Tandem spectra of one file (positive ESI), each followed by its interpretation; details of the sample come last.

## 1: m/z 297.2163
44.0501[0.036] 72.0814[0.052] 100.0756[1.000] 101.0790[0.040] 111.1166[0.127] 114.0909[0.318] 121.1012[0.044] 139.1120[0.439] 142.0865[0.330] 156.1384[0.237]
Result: Tentative formulas, best first: C16H29N2O3+, score 0.59. If right, neutral C16H28N2O3, [M+H]+. Assuming C16H29N2O3+: fragments: 156.1384 C9H18NO+, 142.0865 C7H12NO2+, 139.1120 C9H15O+, 121.1012 C9H13+, 114.0909 C6H12NO+, 111.1166 C8H15+, 100.0756 C5H10NO+, 72.0814 C4H10N+. tR 433 s.

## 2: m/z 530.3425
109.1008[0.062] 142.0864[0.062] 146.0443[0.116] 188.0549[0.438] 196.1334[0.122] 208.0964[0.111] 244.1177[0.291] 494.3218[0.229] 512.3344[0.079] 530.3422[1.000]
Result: Mass differences fit H2O to 512.3344, 2 H2O to 494.3218. tR 433 s.

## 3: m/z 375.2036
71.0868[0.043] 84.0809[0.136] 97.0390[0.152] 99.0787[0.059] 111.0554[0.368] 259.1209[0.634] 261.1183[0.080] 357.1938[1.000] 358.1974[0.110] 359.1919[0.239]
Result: Mass differences fit H2O to 357.1938. Tentative formulas, best first: C21H28FN2O3+, score 0.60; C19H27N4O4+, score 0.09. If right, neutral C21H27FN2O3, [M+H]+. Assuming C21H28FN2O3+: fragments: 357.1938 C21H26FN2O2+, 259.1209 C18H15N2+, 99.0787 C6H11O+, 97.0390 C4H5N2O+, 84.0809 C5H10N+, 71.0868 C5H11+. tR 434 s.

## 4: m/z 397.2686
93.0696[0.083](C7H9+) 98.0596[0.796](C5H8NO+) 100.0751[0.308](C5H10NO+) 109.1007[0.169](C8H13+) 137.0957[0.166](C9H13O+) 139.1115[0.172](C9H15O+) 154.1223[1.000](C9H16NO+) 156.1373[0.346](C9H18NO+) 226.1425[0.138](C12H20NO3+ (loss of C9H17NO2)) 361.2480[0.156](C21H33N2O3+ (loss of 2 H2O))
Result: Ion formula probably C21H37N2O5+. Class: Carboxylic acids and derivatives. tR 436 s.
Ranked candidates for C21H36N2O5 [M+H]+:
CCOC(=O)CC1(CNC(=O)NCC2(CC(=O)O)CCCCC2)CCCCC1 (in silico), p=0.21
not listed, p=0.79

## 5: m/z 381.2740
100.0755[1.000](C5H10NO+) 111.1165[0.087](C8H15+) 121.1008[0.069](C9H13+) 139.1114[0.615](C9H15O+) 156.1380[0.590](C9H18NO+) 208.1321[0.087](C12H18NO2+ (loss of C9H19NO2)) 225.1593[0.190](C12H21N2O2+ (loss of C9H16O2)) 226.1433[0.118](C12H20NO3+ (loss of C9H17NO)) 243.1691[0.066](C12H23N2O3+ (loss of C9H14O)) 363.2625[0.166](C21H35N2O3+ (loss of H2O))
Result: Ion formula probably C21H37N2O4+. tR 438 s.

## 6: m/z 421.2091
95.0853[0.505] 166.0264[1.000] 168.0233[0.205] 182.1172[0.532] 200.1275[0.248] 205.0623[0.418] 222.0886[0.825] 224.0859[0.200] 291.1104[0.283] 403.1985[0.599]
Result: Mass differences fit H2O to 403.1985. tR 439 s.

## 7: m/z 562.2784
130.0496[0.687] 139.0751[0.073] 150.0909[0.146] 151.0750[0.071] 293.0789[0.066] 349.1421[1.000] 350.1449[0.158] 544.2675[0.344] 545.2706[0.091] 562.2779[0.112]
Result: Mass differences fit H2O to 544.2675. Small ions: 130.0496 C5H8NO3+. tR 443 s.

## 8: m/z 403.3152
86.0964[0.107](C5H12N+) 142.1591[0.122](C9H20N+) 160.1697[0.098](C9H22NO+) 196.1328[0.043](C11H18NO2+) 214.1432[0.052](C11H20NO3+ (loss of C10H23NO2)) 349.2842[1.000](C21H37N2O2+ (loss of 3 H2O)) 350.2873[0.142] 367.2617[0.089] 367.2946[0.172](C21H39N2O3+ (loss of 2 H2O)) 385.2689[0.073]
Result: Likely formula C21H42N2O5 ([M+H]+, ion C21H43N2O5+). tR 444 s.

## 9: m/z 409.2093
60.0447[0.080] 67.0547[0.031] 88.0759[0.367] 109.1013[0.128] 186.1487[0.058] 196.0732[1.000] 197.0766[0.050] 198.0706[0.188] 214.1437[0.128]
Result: Small ions: 109.1013 C8H13+, 88.0759 C4H10NO+, 60.0447 C2H6NO+. tR 445 s.

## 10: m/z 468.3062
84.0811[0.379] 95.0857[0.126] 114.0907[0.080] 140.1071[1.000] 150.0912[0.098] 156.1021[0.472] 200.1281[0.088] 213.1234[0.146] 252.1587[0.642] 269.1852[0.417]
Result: Tentative formulas, best first: C22H47NO7P+, score 0.66; C24H42N3O6+, score 0.33. Assuming C22H47NO7P+: fragment formulas: 269.1852 C12H30O4P+, 252.1587 C14H22NO3+, 213.1234 C8H22O4P+, 200.1281 C10H18NO3+, 156.1021 C8H14NO2+, 150.0912 C9H12NO+, 140.1071 C8H14NO+, 114.0907 C6H12NO+, 95.0857 C7H11+, 84.0811 C5H10N+. tR 446 s.

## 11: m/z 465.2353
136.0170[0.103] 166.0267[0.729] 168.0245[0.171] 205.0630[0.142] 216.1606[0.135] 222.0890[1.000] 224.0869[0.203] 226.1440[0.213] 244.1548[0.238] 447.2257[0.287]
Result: Mass differences fit H2O to 447.2257. Tentative formulas, best first: C22H33N4O7+, score 0.10. tR 448 s.

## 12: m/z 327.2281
60.0450[0.167](C2H6NO+) 86.0603[1.000](C4H8NO+) 99.0803[0.092](C6H11O+) 111.0819[0.079] 125.0967[0.438](C8H13O+) 142.1234[0.421](C8H16NO+ (loss of C9H15NO3)) 158.1172[0.142](C8H16NO2+ (loss of C9H15NO2)) 168.1018[0.208](C9H14NO2+ (loss of C8H17NO2)) 186.1125[0.111](C9H16NO3+ (loss of C8H15NO)) 211.1432[0.136](C11H19N2O2+ (loss of C6H12O2))
Result: Likely formula C17H30N2O4 ([M+H]+, ion C17H31N2O4+). tR 450 s.

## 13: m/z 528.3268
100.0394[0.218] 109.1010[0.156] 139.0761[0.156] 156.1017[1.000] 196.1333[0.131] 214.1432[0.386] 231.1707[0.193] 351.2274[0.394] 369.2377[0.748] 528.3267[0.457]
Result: Small ions: 109.1010 C8H13+, 100.0394 C4H6NO2+. Tentative formulas, best first: C26H46N3O8+, score 0.23. tR 450 s.

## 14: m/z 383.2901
84.0811[0.072](C5H10N+) 109.1017[0.193](C8H13+) 144.1383[0.153](C8H18NO+) 153.0899[0.247](C9H13O2+) 158.1536[1.000](C9H20NO+) 159.1578[0.097] 169.0773[0.131](C11H9N2+) 196.1328[0.080](C11H18NO2+ (loss of C10H21NO2)) 242.1358[0.061] 367.2548[0.079]
Result: Ion formula probably C21H39N2O4+. tR 451 s.

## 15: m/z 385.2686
84.0809[0.357](C5H10N+) 100.0757[0.583](C5H10NO+) 109.1013[0.509](C8H13+) 121.1015[0.405](C9H13+) 138.1278[0.547](C9H16N+) 144.1382[0.854](C8H18NO+) 156.1383[0.704](C9H18NO+) 349.2489[0.697](C20H33N2O3+ (loss of 2 H2O)) 351.2631[1.000] 367.2579[0.476](C20H35N2O4+ (loss of H2O))
Result: Ion formula C20H37N2O5+; adduct and structure open. tR 452 s.

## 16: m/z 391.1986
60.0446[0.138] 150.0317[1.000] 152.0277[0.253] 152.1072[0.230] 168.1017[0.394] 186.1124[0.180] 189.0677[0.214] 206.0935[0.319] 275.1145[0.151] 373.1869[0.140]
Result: Mass differences fit H2O to 373.1869. Small ions: 60.0446 C2H6NO+. Tentative formulas, best first: C16H31N4O5S+, score 0.09. tR 452 s.

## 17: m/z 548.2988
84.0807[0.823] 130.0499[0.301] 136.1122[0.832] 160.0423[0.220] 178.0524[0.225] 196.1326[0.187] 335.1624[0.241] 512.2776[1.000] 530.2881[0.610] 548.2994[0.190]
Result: Mass differences fit H2O to 530.2881, 2 H2O to 512.2776. Tentative formulas, best first: C26H47NO9P+, score 0.71. If right, neutral C26H46NO9P, [M+H]+. Assuming C26H47NO9P+: fragment formulas: 530.2881 C26H45NO8P+, 512.2776 C26H43NO7P+, 335.1624 C15H28O6P+, 196.1326 C11H18NO2+, 136.1122 C9H14N+, 130.0499 C5H8NO3+, 84.0807 C5H10N+. tR 453 s.

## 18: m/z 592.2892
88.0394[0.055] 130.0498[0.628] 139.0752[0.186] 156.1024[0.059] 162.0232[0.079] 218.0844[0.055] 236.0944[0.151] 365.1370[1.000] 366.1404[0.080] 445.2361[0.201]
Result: Small ions: 130.0498 C5H8NO3+, 88.0394 C3H6NO2+. Tentative formulas, best first: C27H47NO11P+, score 0.36. tR 455 s.

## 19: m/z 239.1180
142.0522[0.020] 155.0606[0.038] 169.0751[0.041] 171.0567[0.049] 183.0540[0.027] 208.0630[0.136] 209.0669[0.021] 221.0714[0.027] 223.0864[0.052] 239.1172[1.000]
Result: Likely formula C15H14N2O ([M+H]+, ion C15H15N2O+). tR 460 s.

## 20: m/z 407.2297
95.0854[0.480](C7H11+) 152.0473[0.356](C6H11KNO+) 182.1170[0.357](C10H16NO2+) 200.1276[0.207](C10H18NO3+) 208.1098[0.207] 259.1202[0.146](C13H20KN2O+ (loss of C7H16O3)) 371.2086[1.000](C20H32KN2O2+ (loss of 2 H2O)) 373.2060[0.227] 389.2191[0.647](C20H34KN2O3+ (loss of H2O)) 391.2178[0.154]
Result: Ion formula probably C20H36KN2O4+. Another ion of the same compound would help confirm this. tR 461 s.

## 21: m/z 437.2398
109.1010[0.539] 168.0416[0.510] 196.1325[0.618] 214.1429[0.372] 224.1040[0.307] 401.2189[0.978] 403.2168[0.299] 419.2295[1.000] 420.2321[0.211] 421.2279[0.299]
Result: Mass differences fit H2O to 419.2295, 2 H2O to 401.2189. Small ions: 109.1010 C8H13+. Tentative formulas, best first: C21H33N4O6+, score 0.23. tR 462 s.

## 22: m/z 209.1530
91.0537[0.269](C7H7+ (loss of C6H14O2)) 93.0696[0.237](C7H9+ (loss of C6H12O2)) 105.0696[0.190](C8H9+ (loss of C5H12O2)) 107.0858[0.292](C8H11+ (loss of C5H10O2)) 115.0539[0.589] 140.0491[0.240] 147.1168[0.194](C11H15+ (loss of C2H6O2)) 169.0757[0.296] 193.0758[0.208] 209.1531[1.000](C13H21O2+ precursor)
Result: Ion formula C13H21O2+; adduct and structure open. tR 463 s.

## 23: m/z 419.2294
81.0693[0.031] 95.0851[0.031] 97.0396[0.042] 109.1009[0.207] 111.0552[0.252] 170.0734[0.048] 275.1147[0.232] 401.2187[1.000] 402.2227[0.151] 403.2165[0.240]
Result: Mass differences fit H2O to 401.2187. Small ions: 111.0552 C5H7N2O+. Tentative formulas, best first: C21H31N4O5+, score 0.21. tR 463 s.

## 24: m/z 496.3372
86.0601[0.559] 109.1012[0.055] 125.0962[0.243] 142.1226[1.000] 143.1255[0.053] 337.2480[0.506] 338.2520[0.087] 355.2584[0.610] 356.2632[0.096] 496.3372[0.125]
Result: Small ions: 109.1012 C8H13+, 86.0601 C4H8NO+. Tentative formulas, best first: C24H51NO7P+, score 0.21. tR 464 s.

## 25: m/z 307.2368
67.0546[0.067](C5H7+) 84.0437[0.064](C4H6NO+) 95.0854[0.256](C7H11+) 109.1013[0.186](C8H13+ (loss of C10H18N2O2)) 125.0702[0.202](C6H9N2O+ (loss of C12H22O)) 181.1335[1.000](C10H17N2O+ (loss of C8H14O)) 182.1364[0.056] 307.2371[0.288](C18H31N2O2+ precursor)
Result: Ion formula probably C18H31N2O2+. May be an in-source fragment. tR 468 s.

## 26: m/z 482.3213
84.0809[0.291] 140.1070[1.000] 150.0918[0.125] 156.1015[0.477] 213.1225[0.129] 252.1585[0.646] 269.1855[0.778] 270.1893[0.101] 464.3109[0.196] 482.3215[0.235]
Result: Mass differences fit H2O to 464.3109. Small ions: 84.0809 C5H10N+. Possible markers: 84.0809 (lysine or pipecolate immonium). Tentative formulas, best first: C25H44N3O6+, score 0.50. tR 469 s.

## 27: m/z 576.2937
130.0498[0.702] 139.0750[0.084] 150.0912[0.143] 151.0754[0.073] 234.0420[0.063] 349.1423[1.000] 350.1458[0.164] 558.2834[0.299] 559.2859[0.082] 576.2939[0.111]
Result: Mass differences fit H2O to 558.2834. Tentative formulas, best first: C27H47NO10P+, score 0.61; C26H46N3O9S+, score 0.21. If right, neutral C27H46NO10P, [M+H]+. Assuming C27H47NO10P+: fragment formulas: 558.2834 C27H45NO9P+, 349.1423 C15H26O7P+, 151.0754 C9H11O2+, 150.0912 C9H12NO+, 139.0750 C8H11O2+, 130.0498 C5H8NO3+. tR 469 s.

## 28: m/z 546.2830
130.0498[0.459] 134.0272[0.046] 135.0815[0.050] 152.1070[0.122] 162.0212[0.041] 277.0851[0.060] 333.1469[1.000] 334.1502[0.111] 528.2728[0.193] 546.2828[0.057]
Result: Mass differences fit H2O to 528.2728. Tentative formulas, best first: C26H45NO9P+, score 0.68; C25H44N3O8S+, score 0.23. If right, neutral C26H44NO9P, [M+H]+. Assuming C26H45NO9P+: main product ions: 528.2728 C26H43NO8P+, 333.1469 C15H26O6P+, 152.1070 C9H14NO+, 135.0815 C9H11O+, 130.0498 C5H8NO3+. tR 469 s.

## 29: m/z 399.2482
60.0446[0.172](C2H6NO+) 98.0957[0.220](C6H12N+) 130.0500[0.839](C5H8NO3+) 150.0903[0.248](C9H12NO+) 158.1536[1.000](C9H20NO+) 168.1019[0.214](C9H14NO2+) 186.1119[0.407](C9H16NO3+) 196.1325[0.279](C11H18NO2+) 365.2775[0.172] 381.2401[0.236](C20H33N2O5+ (loss of H2O))
Result: Likely formula C20H34N2O6 ([M+H]+, ion C20H35N2O6+). tR 471 s.
Ranked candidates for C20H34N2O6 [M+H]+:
Eponemycin, C=C(C)CC(NC(=O)C(CO)NC(=O)CCCCC(C)C)C(=O)C1(CO)CO1, p=0.38
not listed, p=0.62

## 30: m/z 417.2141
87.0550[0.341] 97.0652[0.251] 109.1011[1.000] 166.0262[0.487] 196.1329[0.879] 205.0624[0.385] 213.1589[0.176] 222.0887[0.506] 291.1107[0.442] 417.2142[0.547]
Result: Small ions: 109.1011 C8H13+, 87.0550 C3H7N2O+. tR 474 s.

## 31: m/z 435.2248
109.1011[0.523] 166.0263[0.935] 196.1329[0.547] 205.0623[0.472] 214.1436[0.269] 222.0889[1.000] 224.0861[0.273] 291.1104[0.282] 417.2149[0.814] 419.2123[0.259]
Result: Mass differences fit H2O to 417.2149. Small ions: 109.1011 C8H13+. tR 476 s.

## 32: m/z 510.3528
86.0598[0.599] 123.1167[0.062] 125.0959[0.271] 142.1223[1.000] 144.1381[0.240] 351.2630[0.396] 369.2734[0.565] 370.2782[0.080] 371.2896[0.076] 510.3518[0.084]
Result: Small ions: 123.1167 C9H15+, 86.0598 C4H8NO+. Tentative formulas, best first: C27H48N3O6+, score 0.12. tR 484 s.

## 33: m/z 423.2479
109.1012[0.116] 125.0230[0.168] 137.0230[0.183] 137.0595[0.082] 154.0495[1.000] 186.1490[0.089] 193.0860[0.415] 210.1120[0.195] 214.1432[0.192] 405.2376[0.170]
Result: Mass differences fit H2O to 405.2376. Tentative formulas, best first: C22H35N2O6+, score 0.69. If right, neutral C22H34N2O6, [M+H]+. Assuming C22H35N2O6+: fragment formulas: 405.2376 C22H33N2O5+, 214.1432 C11H20NO3+, 210.1120 C11H16NO3+, 193.0860 C11H13O3+, 186.1490 C10H20NO2+, 154.0495 C7H8NO3+, 137.0595 C8H9O2+, 137.0230 C7H5O3+, 125.0230 C6H5O3+, 109.1012 C8H13+. tR 485 s.

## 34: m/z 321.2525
67.0542[0.117](C5H7+) 79.0212[0.085] 81.0697[0.103](C6H9+) 87.0557[0.101](C3H7N2O+) 109.1010[0.569](C8H13+) 126.1258[0.113] 139.0861[0.322](C7H11N2O+ (loss of C12H22O)) 195.1488[1.000](C11H19N2O+ (loss of C8H14O)) 260.1891[0.056] 321.2523[0.281](C19H33N2O2+ precursor)
Result: Likely formula C19H32N2O2 ([M+H]+, ion C19H33N2O2+). tR 487 s.

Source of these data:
Species: Streptomyces coelicolor
MS platform: ESI-qQTOF Impact II
Study design: Streptomyces sp. BRA-346 produces epoxyketone peptide proteasome inhibitors at low yield. The epn/tmc gene cluster was cloned into the host Streptomyces coelicolor M1146, and extracts of the wild type, the recombinant and the host were compared by LC-MS/MS molecular networking.
Extract: ethyl acetate crude extract
Genotype: heterologous expression of epn/tmc cluster
Method: positive mode LC-MS/MS
Medium: A1 medium
Strain: M1146-epn/tmc
Dataset: Streptomyces sp. BRA-346 HeterologousExpression
Tags: Marine Bacteria, Heterologous Expression, Epoxyketone peptides, Proteasome inhibitors, Metabolomics, NP3_MS_Workflow
